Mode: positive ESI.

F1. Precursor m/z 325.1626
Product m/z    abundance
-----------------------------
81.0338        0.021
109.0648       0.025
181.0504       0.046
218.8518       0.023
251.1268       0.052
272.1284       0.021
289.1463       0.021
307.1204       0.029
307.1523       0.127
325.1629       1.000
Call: Fragments: 307.1523 C15H24NaO5+, 109.0648 C7H9O+, 81.0338 C5H5O+. C15H26NaO6+; most likely C15H26O6 as [M+Na]+. No structure assigned. Elutes at 2.3 min.

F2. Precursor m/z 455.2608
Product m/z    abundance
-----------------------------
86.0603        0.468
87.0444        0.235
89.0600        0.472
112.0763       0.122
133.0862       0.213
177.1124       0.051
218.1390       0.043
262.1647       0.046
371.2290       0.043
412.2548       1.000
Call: Ranked ion formulas (unconfirmed): C19H39N2O10+ (score 0.11, explains 86%). Neutral losses: HNCO to 412.2548. Fragments with one fitting formula: 133.0862 C6H13O3+, 112.0763 C6H10NO+, 89.0600 C4H9O2+, 87.0444 C4H7O2+, 86.0603 C4H8NO+. Elutes at 2.3 min.

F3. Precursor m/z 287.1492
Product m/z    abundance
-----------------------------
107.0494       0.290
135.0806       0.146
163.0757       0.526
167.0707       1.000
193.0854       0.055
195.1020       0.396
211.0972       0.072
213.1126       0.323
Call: Fragments: 213.1126 C11H17O4+, 211.0972 C11H15O4+, 195.1020 C11H15O3+, 167.0707 C9H11O3+, 135.0806 C9H11O+, 107.0494 C7H7O+. [M+H]+ of C14H22O6; best candidate, uncertain: COc1cc(CCCO)cc(OC)c1OC(CO)CO. Elutes at 2.3 min.
Possible structures for C14H22O6 [M+H]+ (probability): COc1cc(CCCO)cc(OC)c1OC(CO)CO 0.68; something else 0.32

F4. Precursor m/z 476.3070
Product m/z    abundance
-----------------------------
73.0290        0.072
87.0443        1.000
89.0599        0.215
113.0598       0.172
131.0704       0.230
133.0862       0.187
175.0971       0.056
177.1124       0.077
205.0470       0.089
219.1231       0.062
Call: Likely decaethylene glycol, OCCOCCOCCOCCOCCOCCOCCOCCOCCOCCO (C20H42O11, [M+NH4]+). Elutes at 2.3 min.
Possible structures for C20H42O11 [M+NH4]+ (probability): decaethylene glycol, OCCOCCOCCOCCOCCOCCOCCOCCOCCOCCO 0.72; COC(COCCOCCOCCOCCOCCOCCOCCOCCO)OC 0.03; something else 0.25

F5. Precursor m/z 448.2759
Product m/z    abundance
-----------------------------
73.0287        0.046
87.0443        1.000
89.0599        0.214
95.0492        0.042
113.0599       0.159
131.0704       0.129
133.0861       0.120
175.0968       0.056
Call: Assigned ions: 131.0704 C6H11O3+, 113.0599 C6H9O2+, 89.0599 C4H9O2+, 87.0443 C4H7O2+. Tentative composition C18H42NO11+. Elutes at 2.4 min.

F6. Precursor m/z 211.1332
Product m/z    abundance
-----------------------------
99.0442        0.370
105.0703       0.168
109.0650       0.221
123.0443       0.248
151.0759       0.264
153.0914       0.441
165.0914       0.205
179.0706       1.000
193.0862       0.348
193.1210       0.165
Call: Main product ions: 153.0914 C9H13O2+, 151.0759 C9H11O2+, 123.0443 C7H7O2+, 99.0442 C5H7O2+. C12H19O3+; most likely C12H18O3 as [M+H]+. No structure assigned. Elutes at 2.4 min.

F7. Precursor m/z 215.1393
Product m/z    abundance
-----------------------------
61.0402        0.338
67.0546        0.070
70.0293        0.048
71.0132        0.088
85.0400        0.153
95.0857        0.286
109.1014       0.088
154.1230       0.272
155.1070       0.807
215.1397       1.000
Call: Assigned ions: 155.1070 C9H15O2+, 95.0857 C7H11+. [M+H]+ of C10H18N2O3; best candidate, uncertain: Dethiobiotin, CC1NC(=O)NC1CCCCCC(=O)O. Elutes at 2.4 min.
Possible structures for C10H18N2O3 [M+H]+ (probability): Dethiobiotin, CC1NC(=O)NC1CCCCCC(=O)O 0.59; something else 0.41

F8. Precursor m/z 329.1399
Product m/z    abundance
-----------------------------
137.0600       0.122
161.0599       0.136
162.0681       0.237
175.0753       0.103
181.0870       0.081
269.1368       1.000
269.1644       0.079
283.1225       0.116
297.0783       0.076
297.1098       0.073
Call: Tentative composition C19H21O5+. A better scan would help confirm this. Elutes at 2.4 min.

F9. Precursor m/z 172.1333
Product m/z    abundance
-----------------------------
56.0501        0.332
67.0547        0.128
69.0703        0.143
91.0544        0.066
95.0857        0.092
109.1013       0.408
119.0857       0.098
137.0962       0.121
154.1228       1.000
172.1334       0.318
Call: Main product ions: 154.1228 C9H16NO+, 137.0962 C9H13O+, 109.1013 C8H13+, 69.0703 C5H9+, 67.0547 C5H7+, 56.0501 C3H6N+. C9H18NO2+; most likely C9H17NO2 as [M+H]+. No structure assigned. Elutes at 2.4 min.

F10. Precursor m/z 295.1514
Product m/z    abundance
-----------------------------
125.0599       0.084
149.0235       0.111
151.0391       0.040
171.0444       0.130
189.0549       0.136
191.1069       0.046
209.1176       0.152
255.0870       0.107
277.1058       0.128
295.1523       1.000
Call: Tentative composition C14H24NaO5+. This ion alone may not settle the call. Elutes at 2.4 min.

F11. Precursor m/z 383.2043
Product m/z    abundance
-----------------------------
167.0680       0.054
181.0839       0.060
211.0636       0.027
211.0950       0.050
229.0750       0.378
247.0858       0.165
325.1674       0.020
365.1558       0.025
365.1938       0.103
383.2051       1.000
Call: Assigned ions: 365.1938 C18H30NaO6+, 211.0950 C9H16NaO4+, 181.0839 C8H14NaO3+, 167.0680 C7H12NaO3+. Tentative composition C18H32NaO7+. Elutes at 2.4 min.

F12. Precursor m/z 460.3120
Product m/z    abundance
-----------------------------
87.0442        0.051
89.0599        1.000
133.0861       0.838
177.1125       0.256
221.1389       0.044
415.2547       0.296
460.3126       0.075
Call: Main product ions: 415.2547 C18H39O10+, 133.0861 C6H13O3+, 89.0599 C4H9O2+. [M+NH4]+ of C20H42O10; best candidate, uncertain: PEG-10EO, CCOCCOCCOCCOCCOCCOCCOCCOCCOCCO. Elutes at 2.5 min.
Possible structures for C20H42O10 [M+NH4]+ (probability): PEG-10EO, CCOCCOCCOCCOCCOCCOCCOCCOCCOCCO 0.55; something else 0.45

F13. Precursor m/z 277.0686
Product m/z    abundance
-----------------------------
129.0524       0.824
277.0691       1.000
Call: [M+Na]+ of C12H14O6; best candidate, uncertain: 2-[2-(2-hydroxyethoxy)ethoxycarbonyl]benzoic acid, O=C(O)c1ccccc1C(=O)OCCOCCO. Elutes at 2.5 min.
Possible structures for C12H14O6 [M+Na]+ (probability): 2-[2-(2-hydroxyethoxy)ethoxycarbonyl]benzoic acid, O=C(O)c1ccccc1C(=O)OCCOCCO 0.62; something else 0.38

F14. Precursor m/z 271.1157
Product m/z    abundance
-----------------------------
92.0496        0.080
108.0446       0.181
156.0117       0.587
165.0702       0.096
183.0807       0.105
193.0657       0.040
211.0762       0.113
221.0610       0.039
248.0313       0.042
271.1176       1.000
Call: Fragments with one fitting formula: 108.0446 C6H6NO+, 92.0496 C6H6N+. Elutes at 2.5 min.

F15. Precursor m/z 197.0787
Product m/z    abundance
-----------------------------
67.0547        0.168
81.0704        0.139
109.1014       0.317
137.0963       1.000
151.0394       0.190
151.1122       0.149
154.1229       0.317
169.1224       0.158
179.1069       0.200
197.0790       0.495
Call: Fragment formulas: 81.0704 C6H9+, 67.0547 C5H7+. Tentative composition C8H14NaO4+. Some main peaks are unassigned, so the spectrum may be mixed. Elutes at 2.5 min.

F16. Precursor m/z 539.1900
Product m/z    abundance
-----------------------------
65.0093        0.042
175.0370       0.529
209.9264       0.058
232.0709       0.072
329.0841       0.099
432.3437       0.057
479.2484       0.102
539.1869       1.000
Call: Tentative composition C27H32NaO10+. A better scan would help confirm this. Elutes at 2.5 min.
Possible structures for C27H32O10 [M+Na]+ (probability): COc1cc(C(O)C(CO)Oc2ccc(C(O)C(CO)c3ccc(O)c(OC)c3)cc2OC)ccc1O 0.15; something else 0.85

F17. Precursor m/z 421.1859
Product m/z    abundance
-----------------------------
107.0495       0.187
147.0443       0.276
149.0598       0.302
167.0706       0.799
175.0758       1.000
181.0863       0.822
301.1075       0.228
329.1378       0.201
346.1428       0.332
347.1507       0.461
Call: Fragment formulas: 181.0863 C10H13O3+, 175.0758 C11H11O2+, 167.0706 C9H11O3+. C22H29O8+; most likely C22H28O8 as [M+H]+. No structure assigned. Elutes at 2.5 min.

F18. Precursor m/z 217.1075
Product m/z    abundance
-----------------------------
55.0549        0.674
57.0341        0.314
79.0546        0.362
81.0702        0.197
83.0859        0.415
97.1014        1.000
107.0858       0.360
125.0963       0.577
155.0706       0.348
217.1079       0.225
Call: Fragment formulas: 125.0963 C8H13O+, 97.1014 C7H13+, 83.0859 C6H11+, 55.0549 C4H7+. Tentative composition C10H17O5+. Elutes at 2.5 min.
Possible structures (probability): Lactone G (AA-DEG), O=C1CCCCC(=O)OCCOCCO1 as [M+H]+ 0.09; bis(2-hydroxyethyl) hexanedioate, O=C(CCCCC(=O)OCCO)OCCO as [M+H-H2O]+ 0.04; something else 0.87

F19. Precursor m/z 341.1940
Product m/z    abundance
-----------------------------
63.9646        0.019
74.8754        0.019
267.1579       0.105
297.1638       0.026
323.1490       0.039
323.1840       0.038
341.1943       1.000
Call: Assigned ions: 323.1840 C16H28NaO5+, 267.1579 C13H24NaO4+. Tentative composition C16H30NaO6+. Elutes at 2.5 min.

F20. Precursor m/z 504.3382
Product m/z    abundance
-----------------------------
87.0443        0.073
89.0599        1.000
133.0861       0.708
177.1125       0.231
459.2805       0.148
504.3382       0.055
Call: Main product ions: 177.1125 C8H17O4+, 133.0861 C6H13O3+, 89.0599 C4H9O2+. [M+NH4]+ of C22H46O11; best candidate, uncertain: CCOCCOCCOCCOCCOCCOCCOCCOCCOCCOCCO. Likely class: Organooxygen compounds. Elutes at 2.6 min.
Possible structures for C22H46O11 [M+NH4]+ (probability): CCOCCOCCOCCOCCOCCOCCOCCOCCOCCOCCO 0.64; OCCOCCOCCOCCOCCCCOCCOCCOCCOCCOCCO 0.03; something else 0.33

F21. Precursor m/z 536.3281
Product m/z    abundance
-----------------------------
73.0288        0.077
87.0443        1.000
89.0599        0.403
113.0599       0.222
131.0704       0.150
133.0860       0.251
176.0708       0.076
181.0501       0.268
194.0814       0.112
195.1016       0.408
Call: C22H50NO13+; most likely C22H46O13 as [M+NH4]+. No structure assigned. A better scan would help confirm this. Elutes at 2.6 min.

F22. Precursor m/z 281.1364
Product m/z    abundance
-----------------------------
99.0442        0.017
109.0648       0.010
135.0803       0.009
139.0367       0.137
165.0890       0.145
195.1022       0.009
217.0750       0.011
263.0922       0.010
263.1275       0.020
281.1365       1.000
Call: Assigned ions: 165.0890 C8H14NaO2+, 139.0367 C5H8NaO3+, 109.0648 C7H9O+, 99.0442 C5H7O2+. C13H22NaO5+; most likely C13H22O5 as [M+Na]+. No structure assigned. Elutes at 2.6 min.

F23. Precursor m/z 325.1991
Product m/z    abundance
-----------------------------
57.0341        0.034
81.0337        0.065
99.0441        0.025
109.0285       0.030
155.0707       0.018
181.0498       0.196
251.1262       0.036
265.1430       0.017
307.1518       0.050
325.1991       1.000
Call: Tentative composition C16H30NaO5+. A better scan would help confirm this. Elutes at 2.6 min.

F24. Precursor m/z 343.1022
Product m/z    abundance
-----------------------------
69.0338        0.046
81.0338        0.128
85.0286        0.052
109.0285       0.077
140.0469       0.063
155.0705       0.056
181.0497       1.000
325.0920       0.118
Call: Fragment formulas: 181.0497 C9H9O4+, 81.0338 C5H5O+. Tentatively COc1cc(C(=O)OCC2OC(O)C(O)C(O)C2O)cc(OC)c1O or a related isomer (C15H20O10, [M+H-H2O]+). Elutes at 2.6 min.
Possible structures for C15H20O10 [M+H-H2O]+ (probability): COc1cc(C(=O)OCC2OC(O)C(O)C(O)C2O)cc(OC)c1O 0.59; Benzoic acid + 1O, 2MeO, O-Hex, COc1cc(C(=O)OC2OC(CO)C(O)C(O)C2O)cc(OC)c1O 0.05; something else 0.36

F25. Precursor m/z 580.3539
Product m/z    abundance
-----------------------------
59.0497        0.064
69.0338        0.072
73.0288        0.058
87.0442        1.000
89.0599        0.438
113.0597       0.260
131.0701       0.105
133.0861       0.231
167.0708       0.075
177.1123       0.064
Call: Fragments: 133.0861 C6H13O3+, 113.0597 C6H9O2+, 89.0599 C4H9O2+, 87.0442 C4H7O2+. Tentative composition C24H54NO14+. Elutes at 2.6 min.
Possible structures for C24H50O14 [M+NH4]+ (probability): OCCOCCOCCOCCOCCOCCOCCOCCOCCOCCOCCOCCOO 0.20; OCCOCCOCCOCCOCCOCCOOCCOCCOCCOCCOCCOCCO 0.04; something else 0.76

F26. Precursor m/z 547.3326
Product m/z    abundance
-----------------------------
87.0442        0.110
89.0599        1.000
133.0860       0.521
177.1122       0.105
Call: Assigned ions: 133.0860 C6H13O3+, 89.0599 C4H9O2+. [M+H]+ of C24H50O13; best candidate, uncertain: dodecaethylene glycol, OCCOCCOCCOCCOCCOCCOCCOCCOCCOCCOCCOCCO. Elutes at 2.7 min.
Possible structures for C24H50O13 [M+H]+ (probability): dodecaethylene glycol, OCCOCCOCCOCCOCCOCCOCCOCCOCCOCCOCCOCCO 0.60; something else 0.40

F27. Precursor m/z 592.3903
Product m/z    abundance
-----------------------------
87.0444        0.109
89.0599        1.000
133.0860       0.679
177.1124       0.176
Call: Peaks explained: 177.1124 C8H17O4+, 133.0860 C6H13O3+, 89.0599 C4H9O2+, 87.0444 C4H7O2+. C26H58NO13+; most likely C26H54O13 as [M+NH4]+. No structure assigned. Likely class: Organooxygen compounds. Elutes at 2.7 min.
Possible structures for C26H54O13 [M+NH4]+ (probability): CCOCCOCCOCCOCCOCCOCCOCCOCCOCCOCCOCCOCCO 0.43; OCCOCCOCCOCCOCCOCCCCOCCOCCOCCOCCOCCOCCO 0.05; something else 0.52

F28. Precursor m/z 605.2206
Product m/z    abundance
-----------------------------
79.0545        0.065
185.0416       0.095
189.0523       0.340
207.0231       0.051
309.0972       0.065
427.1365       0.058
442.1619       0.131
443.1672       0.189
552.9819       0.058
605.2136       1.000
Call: Neutral losses: C6H10O5 to 443.1672. Fragments with one fitting formula: 79.0545 C6H7+. Elutes at 2.7 min.

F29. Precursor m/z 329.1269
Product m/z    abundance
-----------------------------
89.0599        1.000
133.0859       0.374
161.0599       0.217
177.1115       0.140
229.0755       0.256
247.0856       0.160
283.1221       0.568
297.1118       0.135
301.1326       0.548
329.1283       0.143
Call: Reads as metal adduct ion. A better scan would help confirm this. Elutes at 2.8 min.

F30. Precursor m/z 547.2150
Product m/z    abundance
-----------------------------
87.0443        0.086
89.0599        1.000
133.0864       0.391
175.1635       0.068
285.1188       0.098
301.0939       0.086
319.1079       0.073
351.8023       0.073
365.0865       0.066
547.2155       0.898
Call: Fragments with one fitting formula: 133.0864 C6H13O3+, 89.0599 C4H9O2+, 87.0443 C4H7O2+. Elutes at 2.8 min.

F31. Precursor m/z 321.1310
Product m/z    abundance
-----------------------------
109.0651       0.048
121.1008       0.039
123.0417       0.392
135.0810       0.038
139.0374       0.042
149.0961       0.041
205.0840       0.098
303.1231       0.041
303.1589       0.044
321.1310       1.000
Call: Fragments: 205.0840 C10H14NaO3+, 123.0417 C5H8NaO2+, 109.0651 C7H9O+. C15H22NaO6+; most likely C15H22O6 as [M+Na]+. No structure assigned. Elutes at 2.8 min.

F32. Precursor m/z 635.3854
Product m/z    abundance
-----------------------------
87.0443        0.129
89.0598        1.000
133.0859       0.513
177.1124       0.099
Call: Assigned ions: 177.1124 C8H17O4+, 133.0859 C6H13O3+, 89.0598 C4H9O2+, 87.0443 C4H7O2+. Likely HO-PEG14-OH, OCCOCCOCCOCCOCCOCCOCCOCCOCCOCCOCCOCCOCCOCCO (C28H58O15, [M+H]+). Likely class: Organooxygen compounds. Elutes at 2.9 min.
Possible structures for C28H58O15 [M+H]+ (probability): HO-PEG14-OH, OCCOCCOCCOCCOCCOCCOCCOCCOCCOCCOCCOCCOCCOCCO 0.83; something else 0.17

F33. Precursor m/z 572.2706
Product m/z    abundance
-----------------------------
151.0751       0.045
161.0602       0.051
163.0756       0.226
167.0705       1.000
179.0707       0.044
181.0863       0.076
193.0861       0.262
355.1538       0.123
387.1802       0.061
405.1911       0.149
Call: Main product ions: 405.1911 C22H29O7+, 193.0861 C11H13O3+, 181.0863 C10H13O3+, 167.0705 C9H11O3+, 163.0756 C10H11O2+, 161.0602 C10H9O2+. Tentatively Ssioriside, COc1cc(CC(CO)C(COC2OCC(O)C(O)C2O)Cc2cc(OC)c(O)c(OC)c2)cc(OC)c1O or a related isomer (C27H38O12, [M+NH4]+). Elutes at 2.9 min.
Possible structures for C27H38O12 [M+NH4]+ (probability): Ssioriside, COc1cc(CC(CO)C(COC2OCC(O)C(O)C2O)Cc2cc(OC)c(O)c(OC)c2)cc(OC)c1O 0.69; something else 0.31

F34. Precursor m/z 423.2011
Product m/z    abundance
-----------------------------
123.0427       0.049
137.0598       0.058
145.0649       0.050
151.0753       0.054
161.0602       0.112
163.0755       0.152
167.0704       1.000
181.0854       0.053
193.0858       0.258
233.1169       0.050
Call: Fragments: 193.0858 C11H13O3+, 167.0704 C9H11O3+. [M+H]+ of C22H30O8; best candidate, uncertain: 5,5'-Dimethoxysecoisolariciresinol, COc1cc(CC(CO)C(CO)Cc2cc(OC)c(O)c(OC)c2)cc(OC)c1O. Elutes at 2.9 min.
Possible structures for C22H30O8 [M+H]+ (probability): 5,5'-Dimethoxysecoisolariciresinol, COc1cc(CC(CO)C(CO)Cc2cc(OC)c(O)c(OC)c2)cc(OC)c1O 0.55; COc1cc(CC(O)C(O)CC(O)CCc2cc(OC)c(O)c(OC)c2)ccc1O 0.04; something else 0.41

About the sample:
Species: Homo sapiens
Acquired on: Q Exactive
Sample metadata: method: C18 reverse phase, positive ESI, Q Exactive; extract: ethanol-water (1:1); time: day 24; clinical group: Staphylococcus aureus device infection; material: skin swab; treatment: bacteriophage therapy with antibiotics
Dataset: Bacteriophage
